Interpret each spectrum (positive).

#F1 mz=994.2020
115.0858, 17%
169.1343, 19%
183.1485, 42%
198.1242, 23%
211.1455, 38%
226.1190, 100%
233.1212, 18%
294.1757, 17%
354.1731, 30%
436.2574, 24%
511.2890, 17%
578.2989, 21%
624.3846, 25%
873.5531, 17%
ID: Low-mass fragments fit 169.1343 C9H17N2O+, 115.0858 C5H11N2O+. Observed at 5.3 min.

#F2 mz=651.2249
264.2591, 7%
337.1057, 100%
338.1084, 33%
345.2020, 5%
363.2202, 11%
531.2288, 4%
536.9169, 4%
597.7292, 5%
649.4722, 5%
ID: Formula candidates: C26H39N2O17+ 0.12. Observed at 8.4 min.

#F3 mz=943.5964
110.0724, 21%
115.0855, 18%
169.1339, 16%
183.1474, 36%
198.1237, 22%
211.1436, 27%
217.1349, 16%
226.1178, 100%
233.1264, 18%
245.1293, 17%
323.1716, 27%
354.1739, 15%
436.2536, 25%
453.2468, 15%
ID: Low-mass fragments fit 169.1339 C9H17N2O+. Observed at 5.0 min.

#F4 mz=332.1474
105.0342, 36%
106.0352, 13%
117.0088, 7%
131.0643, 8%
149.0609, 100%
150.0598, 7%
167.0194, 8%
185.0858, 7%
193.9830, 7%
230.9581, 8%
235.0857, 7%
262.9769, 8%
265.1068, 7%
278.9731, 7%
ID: Ion formula probably C18H22NO5+. A better scan would help confirm this. Observed at 4.7 min.

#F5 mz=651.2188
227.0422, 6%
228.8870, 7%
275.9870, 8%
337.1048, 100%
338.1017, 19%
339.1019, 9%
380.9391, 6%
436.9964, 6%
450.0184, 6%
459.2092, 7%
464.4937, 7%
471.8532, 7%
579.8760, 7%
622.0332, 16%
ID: [2M+Na]+ of C18H18O5; best candidate, uncertain: Diethylene glycol dibenzoate, O=C(OCCOCCOC(=O)c1ccccc1)c1ccccc1. Another ion of the same compound would help confirm this. Observed at 3.8 min.
Annotated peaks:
  339.1019 C23H15O3+
  337.1048 C18H18NaO5+

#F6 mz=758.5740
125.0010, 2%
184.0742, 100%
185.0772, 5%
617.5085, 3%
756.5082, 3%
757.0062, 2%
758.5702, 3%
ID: Tentatively the lipid PC 34:2 (C42H80NO8P, [M+H]+). Observed at 9.5 min.
Annotated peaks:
  758.5702 C42H81NO8P+ precursor
  184.0742 C5H15NO4P+

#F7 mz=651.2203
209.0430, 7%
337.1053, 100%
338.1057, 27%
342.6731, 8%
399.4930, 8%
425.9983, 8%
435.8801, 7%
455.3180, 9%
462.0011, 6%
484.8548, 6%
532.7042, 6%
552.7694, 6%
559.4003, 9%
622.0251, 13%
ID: Ion formula probably C36H36NaO10+. Observed at 1.9 min.
Annotated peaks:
  209.0430 C8H10NaO5+

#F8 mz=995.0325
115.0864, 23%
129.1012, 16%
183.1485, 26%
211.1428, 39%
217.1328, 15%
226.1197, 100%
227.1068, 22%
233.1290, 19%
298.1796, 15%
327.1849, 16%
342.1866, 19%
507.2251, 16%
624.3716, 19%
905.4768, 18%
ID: Low-mass fragments fit 115.0864 C5H11N2O+. Observed at 5.2 min.

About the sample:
Species: Homo sapiens
Instrument: maXis
Sample metadata: material: breast milk; extract: methanol-water (4:1); method: positive ESI, C18 RP-UPLC, maXis Impact, 5 uL injection; clinical group: healthy
